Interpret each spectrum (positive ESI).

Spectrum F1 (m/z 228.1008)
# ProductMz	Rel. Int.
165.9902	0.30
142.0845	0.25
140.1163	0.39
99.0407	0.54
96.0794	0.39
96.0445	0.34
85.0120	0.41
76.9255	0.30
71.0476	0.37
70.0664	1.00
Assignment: Best ion formula, uncertain: C14H14NO2+. This spectrum alone may not be enough to confirm it. Some main peaks are unassigned, so the spectrum may be mixed.

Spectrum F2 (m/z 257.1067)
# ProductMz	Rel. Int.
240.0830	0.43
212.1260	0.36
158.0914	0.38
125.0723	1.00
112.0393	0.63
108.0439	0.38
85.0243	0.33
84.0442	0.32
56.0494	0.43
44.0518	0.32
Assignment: Small ions: 112.0393 C5H6NO2+, 84.0442 C4H6NO+, 56.0494 C3H6N+. Commonly read as 84.0442 (glutamate or glutamine fragment), though other structures fit.

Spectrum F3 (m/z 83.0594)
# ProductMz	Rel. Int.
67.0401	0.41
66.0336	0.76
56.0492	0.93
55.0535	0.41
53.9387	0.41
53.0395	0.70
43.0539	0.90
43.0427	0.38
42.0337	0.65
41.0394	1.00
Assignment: Possibly a dimer of the ion at 42.0337. Mass differences fit NH3 to 66.0336, HCN to 56.0492. Small ions: 66.0336 C4H4N+, 56.0492 C3H6N+, 55.0535 C4H7+, 53.0395 C4H5+, 42.0337 C2H4N+, 41.0394 C3H5+.

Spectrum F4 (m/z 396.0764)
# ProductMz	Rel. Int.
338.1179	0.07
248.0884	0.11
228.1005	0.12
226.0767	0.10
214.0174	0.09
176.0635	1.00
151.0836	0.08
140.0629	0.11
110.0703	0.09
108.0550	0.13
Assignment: Small ions: 108.0550 C5H6N3+. Formula candidates: C15H20FKN3O4S+ (score 0.44, explains 96%).

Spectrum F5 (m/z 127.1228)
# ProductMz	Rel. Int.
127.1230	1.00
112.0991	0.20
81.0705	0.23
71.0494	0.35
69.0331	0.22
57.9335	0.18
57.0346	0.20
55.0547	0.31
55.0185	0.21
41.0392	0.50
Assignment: C7H15N2+; most likely C7H14N2 as [M+H]+. No structure assigned.

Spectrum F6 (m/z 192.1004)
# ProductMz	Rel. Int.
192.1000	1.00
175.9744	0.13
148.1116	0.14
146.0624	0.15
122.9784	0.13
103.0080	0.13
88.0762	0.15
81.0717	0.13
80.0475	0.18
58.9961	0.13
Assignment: Best ion formula, uncertain: C11H14NO2+. This spectrum alone may not be enough to confirm it.

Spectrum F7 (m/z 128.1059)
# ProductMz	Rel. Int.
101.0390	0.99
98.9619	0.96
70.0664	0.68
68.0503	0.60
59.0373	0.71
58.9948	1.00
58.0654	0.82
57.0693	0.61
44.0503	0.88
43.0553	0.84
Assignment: Small ions: 68.0503 C4H6N+, 58.0654 C3H8N+, 57.0693 C4H9+, 44.0503 C2H6N+.

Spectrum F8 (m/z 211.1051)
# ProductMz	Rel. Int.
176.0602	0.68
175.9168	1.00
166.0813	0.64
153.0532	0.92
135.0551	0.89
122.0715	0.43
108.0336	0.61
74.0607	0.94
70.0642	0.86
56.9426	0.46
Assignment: Small ions: 74.0607 C3H8NO+, 70.0642 C4H8N+. Commonly read as 70.0642 (proline immonium), though other structures fit.

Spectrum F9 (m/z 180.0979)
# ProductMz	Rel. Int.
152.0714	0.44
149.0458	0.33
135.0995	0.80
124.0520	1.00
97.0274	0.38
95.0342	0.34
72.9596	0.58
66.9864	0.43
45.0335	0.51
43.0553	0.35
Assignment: Small ions: 95.0342 C3H3N4+, 45.0335 C2H5O+.

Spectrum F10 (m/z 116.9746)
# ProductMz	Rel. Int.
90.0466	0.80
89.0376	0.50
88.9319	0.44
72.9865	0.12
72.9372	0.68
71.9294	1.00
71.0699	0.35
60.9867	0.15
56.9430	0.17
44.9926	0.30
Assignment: Reads as inorganic or metal-containing ion.

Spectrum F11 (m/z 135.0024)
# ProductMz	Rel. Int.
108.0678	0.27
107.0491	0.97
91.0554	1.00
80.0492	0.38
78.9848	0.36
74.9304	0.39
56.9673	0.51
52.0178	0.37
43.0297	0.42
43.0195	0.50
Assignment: No confident match or formula.

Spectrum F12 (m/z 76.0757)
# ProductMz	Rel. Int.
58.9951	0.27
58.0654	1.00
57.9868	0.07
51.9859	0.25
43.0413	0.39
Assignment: C3H10NO+; most likely C3H9NO as [M+H]+. No structure assigned.
Peak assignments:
- 58.0654 C3H8N+
Structure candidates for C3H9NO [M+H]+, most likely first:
- Trimethylamine N-oxide, C[N+](C)(C)[O-] 0.26
- 1-Amino-2-propanol, CC(O)CN 0.21
- N-Methylethanolamine, CNCCO 0.11
- other 0.42

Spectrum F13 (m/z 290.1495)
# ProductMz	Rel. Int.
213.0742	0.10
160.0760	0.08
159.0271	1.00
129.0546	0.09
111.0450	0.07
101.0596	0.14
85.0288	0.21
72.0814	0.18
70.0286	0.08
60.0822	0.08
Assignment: Small ions: 111.0450 C6H7O2+, 85.0288 C4H5O2+, 72.0814 C4H10N+, 70.0286 C3H4NO+. Commonly read as 85.0288 (the acylcarnitine marker), though other structures fit.

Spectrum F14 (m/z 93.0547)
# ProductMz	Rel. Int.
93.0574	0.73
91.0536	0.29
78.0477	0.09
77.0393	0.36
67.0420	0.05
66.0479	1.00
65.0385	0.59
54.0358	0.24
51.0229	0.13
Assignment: Best ion formula, uncertain: C3H9O3+. Some main peaks are unassigned, so the spectrum may be mixed.

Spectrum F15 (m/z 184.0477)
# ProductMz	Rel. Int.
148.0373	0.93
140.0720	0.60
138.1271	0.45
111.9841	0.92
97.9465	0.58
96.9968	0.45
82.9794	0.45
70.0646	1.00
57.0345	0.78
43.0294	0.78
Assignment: Mass differences fit C2H8NO4P to 43.0294.

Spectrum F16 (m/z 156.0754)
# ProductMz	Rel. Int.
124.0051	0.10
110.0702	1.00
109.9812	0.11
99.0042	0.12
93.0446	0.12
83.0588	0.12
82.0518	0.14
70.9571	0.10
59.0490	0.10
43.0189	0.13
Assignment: Mass differences fit CH2O2 to 110.0702. Small ions: 59.0490 C3H7O+, 43.0189 C2H3O+.

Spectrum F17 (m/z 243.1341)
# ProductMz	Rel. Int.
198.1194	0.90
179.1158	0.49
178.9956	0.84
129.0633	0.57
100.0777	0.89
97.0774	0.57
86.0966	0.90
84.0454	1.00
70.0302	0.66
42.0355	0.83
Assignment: Best ion formula, uncertain: C11H19N2O4+. Some main peaks are unassigned, so the spectrum may be mixed.

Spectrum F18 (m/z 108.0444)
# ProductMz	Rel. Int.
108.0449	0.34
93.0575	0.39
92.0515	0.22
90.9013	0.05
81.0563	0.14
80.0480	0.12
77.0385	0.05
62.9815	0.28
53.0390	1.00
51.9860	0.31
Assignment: Best ion formula, uncertain: C6H6NO+.

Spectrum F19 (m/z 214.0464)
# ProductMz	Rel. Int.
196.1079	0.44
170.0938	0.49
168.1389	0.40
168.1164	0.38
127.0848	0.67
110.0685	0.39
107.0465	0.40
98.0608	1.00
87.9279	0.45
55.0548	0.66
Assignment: Small ions: 55.0548 C4H7+.

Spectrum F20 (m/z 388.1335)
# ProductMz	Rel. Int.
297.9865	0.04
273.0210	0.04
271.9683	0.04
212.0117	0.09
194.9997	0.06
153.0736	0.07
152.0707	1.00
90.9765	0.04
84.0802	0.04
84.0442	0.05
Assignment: Formula candidates: C19H22N3O4S+ (score 0.54, explains 75%). Top candidate: [M+H]+ of C19H21N3O4S. If C19H22N3O4S+: assigned ions: 273.0210 C14H9O4S+, 212.0117 C7H6N3O3S+, 152.0707 C8H10NO2+, 84.0802 C5H10N+, 84.0442 C4H6NO+.

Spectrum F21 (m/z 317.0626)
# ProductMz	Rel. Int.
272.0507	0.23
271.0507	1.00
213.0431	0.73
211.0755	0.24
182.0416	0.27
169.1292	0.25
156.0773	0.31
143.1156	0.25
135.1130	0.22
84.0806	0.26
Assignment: Small ions: 84.0806 C5H10N+. Commonly read as 84.0806 (lysine or pipecolate immonium), though other structures fit.

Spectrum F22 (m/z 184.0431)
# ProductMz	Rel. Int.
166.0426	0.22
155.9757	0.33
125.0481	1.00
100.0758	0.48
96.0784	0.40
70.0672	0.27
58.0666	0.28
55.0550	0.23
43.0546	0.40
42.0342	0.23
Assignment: Formula candidates: C8H10NO2S+ (score 0.71, explains 45%). Top candidate: [M+H]+ of C8H9NO2S. If C8H10NO2S+: main product ions: 55.0550 C4H7+, 43.0546 C3H7+, 42.0342 C2H4N+.

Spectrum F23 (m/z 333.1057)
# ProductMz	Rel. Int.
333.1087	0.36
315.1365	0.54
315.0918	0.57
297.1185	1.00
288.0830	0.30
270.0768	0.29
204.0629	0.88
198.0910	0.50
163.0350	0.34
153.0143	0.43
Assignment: Mass differences fit CH3NO to 288.0830, C5H7NO3 to 204.0629.

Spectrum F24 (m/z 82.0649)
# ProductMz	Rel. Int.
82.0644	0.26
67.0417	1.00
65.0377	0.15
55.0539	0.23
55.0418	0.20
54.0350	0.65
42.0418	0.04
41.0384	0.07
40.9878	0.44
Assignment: C5H8N+; most likely C5H7N as [M+H]+. No structure assigned.
Peak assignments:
- 41.0384 C3H5+
- 55.0539 C4H7+
- 65.0377 C5H5+
- 82.0644 C5H8N+ (precursor)

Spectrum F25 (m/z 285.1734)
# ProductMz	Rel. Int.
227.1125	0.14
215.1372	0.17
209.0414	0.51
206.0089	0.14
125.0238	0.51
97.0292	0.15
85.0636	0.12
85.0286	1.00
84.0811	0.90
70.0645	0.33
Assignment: Small ions: 85.0286 C4H5O2+, 84.0811 C5H10N+, 70.0645 C4H8N+. Commonly read as 84.0811 (lysine or pipecolate immonium), 70.0645 (proline immonium), though other structures fit.

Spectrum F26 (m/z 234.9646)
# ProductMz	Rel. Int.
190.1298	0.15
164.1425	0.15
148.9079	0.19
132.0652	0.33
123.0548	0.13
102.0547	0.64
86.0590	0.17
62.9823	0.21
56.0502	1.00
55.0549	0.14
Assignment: No annotation.

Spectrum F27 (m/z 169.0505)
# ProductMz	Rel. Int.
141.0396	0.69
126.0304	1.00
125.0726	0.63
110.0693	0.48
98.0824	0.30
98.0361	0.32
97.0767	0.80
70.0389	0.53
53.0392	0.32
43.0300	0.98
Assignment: Small ions: 53.0392 C4H5+.

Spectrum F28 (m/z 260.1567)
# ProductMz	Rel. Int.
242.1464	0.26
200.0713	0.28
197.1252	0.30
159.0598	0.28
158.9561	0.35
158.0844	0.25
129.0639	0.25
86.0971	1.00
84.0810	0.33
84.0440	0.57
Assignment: Mass differences fit H2O to 242.1464.

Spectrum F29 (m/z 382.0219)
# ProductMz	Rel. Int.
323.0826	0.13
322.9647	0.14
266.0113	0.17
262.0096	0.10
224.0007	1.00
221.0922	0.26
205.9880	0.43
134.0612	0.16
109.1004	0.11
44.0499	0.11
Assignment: Mass differences fit C6H8O6 to 205.9880. Small ions: 44.0499 C2H6N+.

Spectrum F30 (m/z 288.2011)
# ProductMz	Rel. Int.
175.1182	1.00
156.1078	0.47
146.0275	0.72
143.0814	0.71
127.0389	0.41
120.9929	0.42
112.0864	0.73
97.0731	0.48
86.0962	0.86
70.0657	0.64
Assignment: Small ions: 86.0962 C5H12N+, 70.0657 C4H8N+. Commonly read as 86.0962 (leucine or isoleucine immonium), 70.0657 (proline immonium), though other structures fit.

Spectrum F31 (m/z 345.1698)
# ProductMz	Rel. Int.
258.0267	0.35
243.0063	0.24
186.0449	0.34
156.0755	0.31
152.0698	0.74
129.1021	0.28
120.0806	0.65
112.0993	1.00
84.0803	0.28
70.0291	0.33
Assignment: Small ions: 120.0806 C8H10N+, 84.0803 C5H10N+, 70.0291 C3H4NO+. Commonly read as 120.0806 (phenylalanine immonium), 84.0803 (lysine or pipecolate immonium), though other structures fit.

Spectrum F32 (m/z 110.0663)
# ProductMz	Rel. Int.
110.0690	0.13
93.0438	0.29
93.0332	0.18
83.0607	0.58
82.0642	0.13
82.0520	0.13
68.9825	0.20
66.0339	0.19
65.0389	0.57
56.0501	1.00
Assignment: Unknown.

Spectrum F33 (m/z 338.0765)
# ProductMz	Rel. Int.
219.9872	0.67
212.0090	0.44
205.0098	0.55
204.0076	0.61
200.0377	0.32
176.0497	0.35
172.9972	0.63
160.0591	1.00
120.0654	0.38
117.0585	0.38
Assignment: Small ions: 120.0654 C4H10NO3+.

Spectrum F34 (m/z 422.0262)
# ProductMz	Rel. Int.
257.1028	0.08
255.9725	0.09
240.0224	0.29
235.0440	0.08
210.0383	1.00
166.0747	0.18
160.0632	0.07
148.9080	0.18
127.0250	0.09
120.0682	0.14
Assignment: Unknown.

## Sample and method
Sample origin: Homo sapiens
MS platform: 6545 Q-TOF LC/MS
Study: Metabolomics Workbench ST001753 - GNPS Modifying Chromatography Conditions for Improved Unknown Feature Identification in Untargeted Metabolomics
Keywords: GNPS
MassIVE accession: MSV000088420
